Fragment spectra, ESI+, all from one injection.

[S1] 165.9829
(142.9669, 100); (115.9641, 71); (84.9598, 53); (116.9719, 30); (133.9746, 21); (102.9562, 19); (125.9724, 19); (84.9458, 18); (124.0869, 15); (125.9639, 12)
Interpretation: Likely inorganic or metal-containing ion. Confidence 0.80. RT 7.4 min.

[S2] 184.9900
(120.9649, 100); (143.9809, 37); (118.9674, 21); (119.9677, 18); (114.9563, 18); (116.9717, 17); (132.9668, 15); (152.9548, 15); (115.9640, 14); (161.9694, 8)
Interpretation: Likely inorganic or metal-containing ion. Confidence 0.80. RT 7.6 min.

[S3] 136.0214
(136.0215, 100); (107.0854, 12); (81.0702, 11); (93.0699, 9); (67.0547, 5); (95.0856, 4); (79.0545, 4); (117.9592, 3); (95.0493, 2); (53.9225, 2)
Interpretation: No formula scored well. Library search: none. RT 7.1 min.

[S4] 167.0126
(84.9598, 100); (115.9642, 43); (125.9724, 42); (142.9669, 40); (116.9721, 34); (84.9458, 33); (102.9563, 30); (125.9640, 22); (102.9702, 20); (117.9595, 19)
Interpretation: Likely inorganic or metal-containing ion. Confidence 0.80. RT 7.6 min.

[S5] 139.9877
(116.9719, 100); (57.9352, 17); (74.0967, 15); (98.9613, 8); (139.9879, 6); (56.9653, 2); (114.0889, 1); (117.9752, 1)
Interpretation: Likely inorganic or metal-containing ion. A better scan would help confirm this. Confidence 0.78. RT 7.4 min.

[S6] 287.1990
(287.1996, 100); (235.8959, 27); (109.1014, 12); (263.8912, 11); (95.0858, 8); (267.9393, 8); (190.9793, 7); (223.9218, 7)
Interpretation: Tentative composition C19H27O2+. Possibly formed in the source. RT 6.9 min.

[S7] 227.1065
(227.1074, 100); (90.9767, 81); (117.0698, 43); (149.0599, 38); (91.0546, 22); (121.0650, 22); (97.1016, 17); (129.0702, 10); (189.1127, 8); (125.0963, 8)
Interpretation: Composition C15H15O2+; not identified further. Confidence 0.94. RT 7.0 min.
Assigned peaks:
227.1074 = precursor
149.0599 = C9H9O2+ (loss of C6H6)
129.0702 = C10H9+ (loss of C5H6O2)
121.0650 = C8H9O+
117.0698 = C9H9+
91.0546 = C7H7+
Structure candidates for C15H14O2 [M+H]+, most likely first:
Pinosylvin methyl ether, COc1cc(O)cc(C=Cc2ccccc2)c1 0.35
not listed 0.65

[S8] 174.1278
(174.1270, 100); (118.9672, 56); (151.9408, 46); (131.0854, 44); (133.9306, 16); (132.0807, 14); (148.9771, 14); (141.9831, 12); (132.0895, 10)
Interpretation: Composition C12H16N+; not identified further. A better scan would help confirm this. RT 7.7 min.

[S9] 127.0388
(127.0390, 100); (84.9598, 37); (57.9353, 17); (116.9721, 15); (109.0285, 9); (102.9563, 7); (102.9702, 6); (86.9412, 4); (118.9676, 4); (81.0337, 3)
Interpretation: Tentative composition C6H7O3+. RT 7.2 min.

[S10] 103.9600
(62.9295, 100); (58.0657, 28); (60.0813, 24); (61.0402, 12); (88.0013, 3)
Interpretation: Likely inorganic or metal-containing ion. A better scan would help confirm this. Confidence 0.78. RT 7.7 min.

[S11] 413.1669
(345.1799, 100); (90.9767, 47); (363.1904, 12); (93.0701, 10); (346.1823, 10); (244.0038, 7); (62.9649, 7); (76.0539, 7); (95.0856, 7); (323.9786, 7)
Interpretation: By mass alone: 95.0856 C7H11+, 93.0701 C7H9+. No formula scored well. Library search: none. RT 7.0 min.

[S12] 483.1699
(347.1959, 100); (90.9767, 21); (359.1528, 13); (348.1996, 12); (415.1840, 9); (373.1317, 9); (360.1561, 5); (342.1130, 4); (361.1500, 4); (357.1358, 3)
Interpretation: Formula candidates: C22H32N2O6PS+, score 0.34. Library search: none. RT 7.5 min.

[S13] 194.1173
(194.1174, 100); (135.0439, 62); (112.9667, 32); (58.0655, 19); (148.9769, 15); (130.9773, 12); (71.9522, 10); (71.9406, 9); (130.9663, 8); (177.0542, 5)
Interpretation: Likely formula C11H16NO2 ([M]+, ion C11H16NO2+). RT 6.9 min.

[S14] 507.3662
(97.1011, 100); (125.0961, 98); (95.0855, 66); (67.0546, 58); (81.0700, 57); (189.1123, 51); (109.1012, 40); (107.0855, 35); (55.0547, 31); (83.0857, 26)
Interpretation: Tentative composition C30H51O6+. RT 7.0 min.
Assigned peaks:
189.1123 = C9H17O4+
125.0961 = C8H13O+
109.1012 = C8H13+
107.0855 = C8H11+
97.1011 = C7H13+
95.0855 = C7H11+
83.0857 = C6H11+
81.0700 = C6H9+
67.0546 = C5H7+
55.0547 = C4H7+

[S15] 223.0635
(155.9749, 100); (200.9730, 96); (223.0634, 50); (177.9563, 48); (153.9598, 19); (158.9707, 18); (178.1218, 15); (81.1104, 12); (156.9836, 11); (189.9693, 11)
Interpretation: Likely inorganic or metal-containing ion. Confidence 0.80. RT 7.6 min.

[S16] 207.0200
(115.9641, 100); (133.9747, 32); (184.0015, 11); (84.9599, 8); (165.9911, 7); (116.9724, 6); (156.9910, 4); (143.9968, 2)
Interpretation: Likely inorganic or metal-containing ion. A better scan would help confirm this. Confidence 0.68. RT 7.3 min.

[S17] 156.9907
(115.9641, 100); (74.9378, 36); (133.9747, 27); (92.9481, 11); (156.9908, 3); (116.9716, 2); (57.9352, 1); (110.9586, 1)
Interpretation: Likely inorganic or metal-containing ion. Confidence 0.80. RT 7.2 min.

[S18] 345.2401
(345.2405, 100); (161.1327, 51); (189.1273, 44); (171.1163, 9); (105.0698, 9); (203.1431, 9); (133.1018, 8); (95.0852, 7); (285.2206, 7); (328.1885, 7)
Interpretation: Precursor loses C2H4O2 to 285.2206. By mass alone: 171.1163 C13H15+, 161.1327 C12H17+, 105.0698 C8H9+, 95.0852 C7H11+. Formula candidates: C20H34NaO3+, score 0.25. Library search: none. RT 6.9 min.

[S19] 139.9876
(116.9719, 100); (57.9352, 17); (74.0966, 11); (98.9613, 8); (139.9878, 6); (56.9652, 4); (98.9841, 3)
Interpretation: Likely inorganic or metal-containing ion. Confidence 0.80. RT 6.9 min.

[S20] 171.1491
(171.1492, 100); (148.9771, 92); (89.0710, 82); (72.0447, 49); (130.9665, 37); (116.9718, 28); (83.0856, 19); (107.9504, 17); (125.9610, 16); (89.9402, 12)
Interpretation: Tentative composition C9H19N2O+. RT 7.4 min.

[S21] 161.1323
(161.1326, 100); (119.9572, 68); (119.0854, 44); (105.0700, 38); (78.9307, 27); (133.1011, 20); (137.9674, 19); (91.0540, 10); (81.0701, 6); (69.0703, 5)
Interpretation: Composition C12H17+; not identified further. RT 7.4 min.

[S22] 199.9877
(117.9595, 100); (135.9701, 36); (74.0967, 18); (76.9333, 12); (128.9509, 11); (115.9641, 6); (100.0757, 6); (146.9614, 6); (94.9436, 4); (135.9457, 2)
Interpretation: Likely inorganic or metal-containing ion. Confidence 0.80. RT 7.3 min.

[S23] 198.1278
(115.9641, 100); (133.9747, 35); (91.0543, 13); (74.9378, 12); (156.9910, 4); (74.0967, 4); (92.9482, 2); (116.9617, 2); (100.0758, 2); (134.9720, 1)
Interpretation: Composition C14H16N+; not identified further. Some main peaks are unassigned, so the spectrum may be mixed. RT 7.7 min.

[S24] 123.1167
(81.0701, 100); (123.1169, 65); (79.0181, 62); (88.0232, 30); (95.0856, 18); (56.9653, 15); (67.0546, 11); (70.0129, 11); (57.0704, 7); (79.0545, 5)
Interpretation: Tentative composition C9H15+. Confidence 0.63. RT 7.5 min.
Assigned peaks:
123.1169 = precursor
95.0856 = C7H11+ (loss of C2H4)
81.0701 = C6H9+ (loss of C3H6)
79.0545 = C6H7+ (loss of C3H8)
67.0546 = C5H7+ (loss of C4H8)
57.0704 = C4H9+ (loss of C5H6)

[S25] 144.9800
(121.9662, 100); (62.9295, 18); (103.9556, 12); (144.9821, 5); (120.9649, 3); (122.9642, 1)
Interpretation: Likely inorganic or metal-containing ion. A better scan would help confirm this. Confidence 0.75. RT 7.1 min.

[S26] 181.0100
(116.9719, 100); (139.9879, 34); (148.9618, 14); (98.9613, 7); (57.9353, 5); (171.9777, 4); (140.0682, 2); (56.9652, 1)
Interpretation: Likely inorganic or metal-containing ion. Confidence 0.80. RT 7.2 min.

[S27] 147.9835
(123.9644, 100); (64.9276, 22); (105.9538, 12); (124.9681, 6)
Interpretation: Likely inorganic or metal-containing ion. Confidence 0.80. RT 7.7 min.

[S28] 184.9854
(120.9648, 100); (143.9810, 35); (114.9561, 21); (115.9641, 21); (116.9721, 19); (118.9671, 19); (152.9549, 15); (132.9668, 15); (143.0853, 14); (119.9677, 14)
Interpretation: Likely inorganic or metal-containing ion. Confidence 0.80. RT 7.1 min.

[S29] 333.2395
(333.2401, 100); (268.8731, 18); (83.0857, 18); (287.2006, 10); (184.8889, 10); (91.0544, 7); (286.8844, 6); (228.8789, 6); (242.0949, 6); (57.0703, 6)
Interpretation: Tentative composition C19H34NaO3+. This ion alone may not settle the call. RT 7.1 min.

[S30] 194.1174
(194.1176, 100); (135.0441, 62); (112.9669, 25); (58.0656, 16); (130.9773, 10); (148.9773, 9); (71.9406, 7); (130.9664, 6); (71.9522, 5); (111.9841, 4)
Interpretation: Likely formula C11H16NO2 ([M]+, ion C11H16NO2+). Confidence 0.74. RT 7.5 min.
Assigned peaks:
194.1176 = precursor
135.0441 = C8H7O2+ (loss of C3H9N)
58.0656 = C3H8N+
Structure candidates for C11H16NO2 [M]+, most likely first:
(4-carboxyphenyl)methyl-trimethylazanium, C[N+](C)(C)Cc1ccc(C(=O)O)cc1 0.53
not listed 0.47

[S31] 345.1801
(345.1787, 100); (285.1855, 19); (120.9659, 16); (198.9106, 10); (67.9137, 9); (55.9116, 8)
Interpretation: Tentative composition C19H25N2O4+. RT 7.0 min.

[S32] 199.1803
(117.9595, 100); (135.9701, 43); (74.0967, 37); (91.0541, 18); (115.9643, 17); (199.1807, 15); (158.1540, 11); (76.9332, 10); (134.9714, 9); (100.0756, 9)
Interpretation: Likely formula C11H22N2O ([M+H]+, ion C11H23N2O+). Some main peaks are unassigned, so the spectrum may be mixed. RT 7.6 min.

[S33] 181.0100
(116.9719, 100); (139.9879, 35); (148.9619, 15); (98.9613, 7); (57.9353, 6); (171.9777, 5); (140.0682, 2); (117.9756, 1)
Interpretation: Likely inorganic or metal-containing ion. Confidence 0.80. RT 7.7 min.

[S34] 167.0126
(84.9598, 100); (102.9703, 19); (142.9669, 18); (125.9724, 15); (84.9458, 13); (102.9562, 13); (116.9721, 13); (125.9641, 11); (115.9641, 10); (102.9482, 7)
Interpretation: Likely inorganic or metal-containing ion. Confidence 0.80. RT 7.0 min.

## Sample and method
Mass spectrometer: Q Exactive
Preparation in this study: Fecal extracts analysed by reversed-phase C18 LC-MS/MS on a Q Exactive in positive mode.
Run type: medium control
Study: ONR Primary - Rat - fecal
